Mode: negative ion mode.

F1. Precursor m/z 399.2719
(130.0870, 100) (C6H12NO2-)
(78.9576, 79)
(59.0126, 35) (C2H3O2-)
(399.2720, 28) (precursor)
(96.9681, 27)
(313.2629, 27)
(199.1804, 22) (C11H23N2O-)
(130.0618, 19) (C4H8N3O2-)
(74.0235, 16) (C2H4NO2-)
(140.0714, 15) (C7H10NO2-)
(116.9266, 14)
(129.0547, 14) (C6H9O3-)
(382.2453, 13)
(188.8632, 12)
(242.1888, 12)
(92.9269, 12)
(94.9242, 11)
(134.0457, 10)
(234.8695, 8)
(73.0400, 8) (C2H5N2O-)
(226.1549, 8) (C11H20N3O2-)
(113.0711, 8) (C5H9N2O-)
ID: Tentative composition C18H35N6O4-.
Structure candidates for C18H36N6O4 [M-H]-, most likely first: Arg-Leu-Leu, CC(C)CC(NC(=O)C(CC(C)C)NC(=O)C(N)CCCN=C(N)N)C(=O)O (0.08); Ile-Arg-Leu, CCC(C)C(N)C(=O)NC(CCCN=C(N)N)C(=O)NC(CC(C)C)C(=O)O (0.07); Leu-Arg-Ile, CCC(C)C(NC(=O)C(CCCN=C(N)N)NC(=O)C(N)CC(C)C)C(=O)O (0.06); Arg-Leu-Ile, CCC(C)C(NC(=O)C(CC(C)C)NC(=O)C(N)CCCN=C(N)N)C(=O)O (0.05); Leu-Arg-Leu, CC(C)CC(N)C(=O)NC(CCCN=C(N)N)C(=O)NC(CC(C)C)C(=O)O (0.05); other (0.69)

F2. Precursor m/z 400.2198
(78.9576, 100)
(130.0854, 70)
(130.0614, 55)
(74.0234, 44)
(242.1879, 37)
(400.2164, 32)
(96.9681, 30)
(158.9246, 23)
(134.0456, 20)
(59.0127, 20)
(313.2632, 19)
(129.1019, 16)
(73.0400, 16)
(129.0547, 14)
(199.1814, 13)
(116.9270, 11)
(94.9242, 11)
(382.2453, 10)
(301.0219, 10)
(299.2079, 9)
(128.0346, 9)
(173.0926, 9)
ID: Fragments with one fitting formula: 129.0547 C6H9O3-, 128.0346 C5H6NO3-, 73.0400 C2H5N2O-. Formula: undetermined. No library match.

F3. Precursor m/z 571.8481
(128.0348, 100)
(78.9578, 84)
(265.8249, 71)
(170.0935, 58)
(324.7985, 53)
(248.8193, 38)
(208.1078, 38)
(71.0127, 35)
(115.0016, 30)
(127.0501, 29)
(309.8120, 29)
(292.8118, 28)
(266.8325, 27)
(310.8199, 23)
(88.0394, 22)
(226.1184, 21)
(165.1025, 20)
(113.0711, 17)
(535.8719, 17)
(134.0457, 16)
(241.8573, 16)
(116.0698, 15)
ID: Reads as inorganic or metal-containing ion.

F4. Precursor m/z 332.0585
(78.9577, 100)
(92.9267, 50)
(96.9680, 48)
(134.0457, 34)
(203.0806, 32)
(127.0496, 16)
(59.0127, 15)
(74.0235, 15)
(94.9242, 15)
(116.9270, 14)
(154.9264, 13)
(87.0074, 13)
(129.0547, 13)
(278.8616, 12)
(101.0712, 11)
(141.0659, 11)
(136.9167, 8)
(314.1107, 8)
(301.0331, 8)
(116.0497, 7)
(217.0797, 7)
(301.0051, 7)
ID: Fragments with one fitting formula: 141.0659 C6H9N2O2-, 129.0547 C6H9O3-, 127.0496 C5H7N2O2-, 116.0497 C8H6N-, 101.0712 C4H9N2O-, 87.0074 C3H3O3-, 74.0235 C2H4NO2-, 59.0127 C2H3O2-. Formula: undetermined. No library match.

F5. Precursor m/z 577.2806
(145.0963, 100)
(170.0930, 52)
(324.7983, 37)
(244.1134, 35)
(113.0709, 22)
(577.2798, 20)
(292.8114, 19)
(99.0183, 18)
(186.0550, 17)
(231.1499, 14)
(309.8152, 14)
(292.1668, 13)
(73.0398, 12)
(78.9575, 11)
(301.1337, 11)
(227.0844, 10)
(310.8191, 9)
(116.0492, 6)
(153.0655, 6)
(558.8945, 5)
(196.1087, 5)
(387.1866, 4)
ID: Fragments with one fitting formula: 116.0492 C8H6N-, 113.0709 C5H9N2O-, 73.0398 C2H5N2O-. Formula: undetermined. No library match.

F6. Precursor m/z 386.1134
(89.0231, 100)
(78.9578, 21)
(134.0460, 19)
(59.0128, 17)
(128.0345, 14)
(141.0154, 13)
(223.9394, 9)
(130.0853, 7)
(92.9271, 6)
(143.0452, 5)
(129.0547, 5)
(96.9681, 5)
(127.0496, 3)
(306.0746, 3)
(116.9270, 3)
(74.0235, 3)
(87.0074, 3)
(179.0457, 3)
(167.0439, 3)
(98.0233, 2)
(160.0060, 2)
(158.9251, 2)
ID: Fragments with one fitting formula: 143.0452 C5H7N2O3-, 134.0460 C5H4N5-, 128.0345 C5H6NO3-, 89.0231 C3H5O3-, 59.0128 C2H3O2-. Formula: undetermined. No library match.

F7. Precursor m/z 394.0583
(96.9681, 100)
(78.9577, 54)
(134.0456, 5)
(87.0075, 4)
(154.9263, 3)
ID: Reads as inorganic or metal-containing ion.

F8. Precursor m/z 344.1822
(129.1021, 100) (C6H13N2O-)
(78.9577, 70)
(109.0159, 67) (C5H3NO2-•)
(134.0457, 35) (C4H8NO4-)
(128.0347, 34) (C5H6NO3-)
(196.0621, 34) (C12H8N2O-•)
(116.0699, 29) (C5H10NO2-)
(96.9680, 22)
(152.0706, 22) (C8H10NO2-)
(150.0415, 20) (C7H6N2O2-•)
(130.0854, 16) (C6H12NO2-)
(188.8632, 13)
(92.9269, 13)
(96.0076, 12) (C4H2NO2-)
(226.1184, 9) (C10H16N3O3-)
(74.0235, 9) (C2H4NO2-)
(59.0127, 8) (C2H3O2-)
(148.0761, 8) (C9H10NO-)
(326.1729, 7)
(183.1131, 7) (C9H15N2O2-)
(80.9640, 7)
(169.0975, 6) (C8H13N2O2-)
ID: Tentative composition C15H26N3O6-.

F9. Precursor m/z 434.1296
(87.0074, 100) (C3H3O3-)
(98.0597, 14) (C5H8NO-)
(78.9577, 5)
(170.0456, 4) (C7H8NO4-)
(59.0127, 2)
ID: Tentative composition C17H24NO12-.
Structure candidates for C17H25NO12 [M-H]-, most likely first: CC(=O)NC1C(O)CC(O)(C(=O)O)OC1C(OC(C)=O)C(COC(C)=O)OC(C)=O (0.33); other (0.67)

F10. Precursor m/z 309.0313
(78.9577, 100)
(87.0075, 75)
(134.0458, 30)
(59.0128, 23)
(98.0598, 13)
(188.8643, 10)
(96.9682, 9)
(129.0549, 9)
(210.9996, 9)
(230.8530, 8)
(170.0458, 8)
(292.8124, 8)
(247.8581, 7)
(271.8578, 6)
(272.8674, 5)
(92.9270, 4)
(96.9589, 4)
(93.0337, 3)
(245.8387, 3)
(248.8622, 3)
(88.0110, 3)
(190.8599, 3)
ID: Fragments with one fitting formula: 129.0549 C6H9O3-, 87.0075 C3H3O3-, 59.0128 C2H3O2-. Formula: undetermined. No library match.

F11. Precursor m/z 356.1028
(134.0455, 100)
(59.0127, 16) (C2H3O2-)
(135.0502, 2)
ID: Likely 5'-methylthioadenosine, CSCC1OC(n2cnc3c(N)ncnc32)C(O)C1O (C11H15N5O3S, [M+CH3COO]-).
Structure candidates for C11H15N5O3S [M+CH3COO]-, most likely first: 5'-methylthioadenosine, CSCC1OC(n2cnc3c(N)ncnc32)C(O)C1O (0.81); other (0.19)

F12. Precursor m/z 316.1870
(130.0857, 100) (C6H12NO2-)
(78.9578, 90)
(196.8929, 48)
(96.9683, 32)
(286.1760, 31) (C13H24N3O4- (loss of CH2O))
(59.0127, 31) (C2H3O2-)
(242.1849, 29) (C12H24N3O2- (loss of C2H2O3))
(185.1653, 26) (C10H21N2O-)
(316.1889, 18) (precursor)
(92.9270, 15)
(116.9270, 14)
(155.0821, 12) (C7H11N2O2-)
(255.2325, 10)
(178.8841, 9)
(143.1173, 9) (C7H15N2O-)
(309.8113, 8)
(94.9242, 7)
(310.8199, 6)
(111.0188, 6) (C4H3N2O2-)
(96.9589, 5)
(185.0921, 5) (C8H13N2O3-)
(292.8118, 4)
ID: Tentative composition C14H26N3O5-.

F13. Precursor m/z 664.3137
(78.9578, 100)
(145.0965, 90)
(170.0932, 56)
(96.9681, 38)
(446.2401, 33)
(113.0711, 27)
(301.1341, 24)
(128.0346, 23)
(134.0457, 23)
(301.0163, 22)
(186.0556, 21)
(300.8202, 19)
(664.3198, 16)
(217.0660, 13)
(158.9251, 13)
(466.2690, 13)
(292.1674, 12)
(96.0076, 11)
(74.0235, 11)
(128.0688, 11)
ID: Fragments with one fitting formula: 145.0965 C6H13N2O2-, 128.0346 C5H6NO3-, 113.0711 C5H9N2O-, 96.0076 C4H2NO2-, 74.0235 C2H4NO2-. Formula: undetermined. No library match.

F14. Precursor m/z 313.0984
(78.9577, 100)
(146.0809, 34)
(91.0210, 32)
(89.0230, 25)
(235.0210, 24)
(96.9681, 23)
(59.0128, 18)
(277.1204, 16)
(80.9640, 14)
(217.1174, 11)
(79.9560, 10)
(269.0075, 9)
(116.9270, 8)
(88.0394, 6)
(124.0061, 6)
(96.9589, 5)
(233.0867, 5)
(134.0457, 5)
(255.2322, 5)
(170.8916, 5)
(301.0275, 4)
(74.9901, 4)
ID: Mass differences fit HCl to 277.1204. Fragments with one fitting formula: 146.0809 C6H12NO3-, 89.0230 C3H5O3-, 88.0394 C3H6NO2-, 59.0128 C2H3O2-. Formula: undetermined. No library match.

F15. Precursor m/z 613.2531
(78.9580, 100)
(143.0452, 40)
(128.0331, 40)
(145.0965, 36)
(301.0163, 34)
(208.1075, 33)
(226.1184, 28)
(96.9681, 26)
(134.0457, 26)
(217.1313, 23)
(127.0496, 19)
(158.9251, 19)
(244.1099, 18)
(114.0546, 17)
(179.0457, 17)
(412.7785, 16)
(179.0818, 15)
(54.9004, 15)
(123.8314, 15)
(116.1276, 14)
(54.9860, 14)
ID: Fragments with one fitting formula: 145.0965 C6H13N2O2-, 143.0452 C5H7N2O3-, 127.0496 C5H7N2O2-, 114.0546 C5H8NO2-. Formula: undetermined. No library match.

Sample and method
Source given for the study: Rattus norvegicus
Acquired on: Thermo Q Exactive HF-X Orbitrap
Preparation in this study: Cells washed with PBS, quenched in methanol, extracted with methanol:water 4:1 by freeze-thaw, reconstituted in methanol:water 7:3. HSS T3 reversed-phase UPLC, Q Exactive HF-X, positive and negative ESI, full scan m/z 75-1000 with data-dependent MS2.
Sample: method: negative ion mode, reversed phase HSS T3; material: Rat H9C2 cell line; chromatography: Reversed phase; ACQUITY UPLC HSS T3 (100 x 2.1mm,1.8um)
Project: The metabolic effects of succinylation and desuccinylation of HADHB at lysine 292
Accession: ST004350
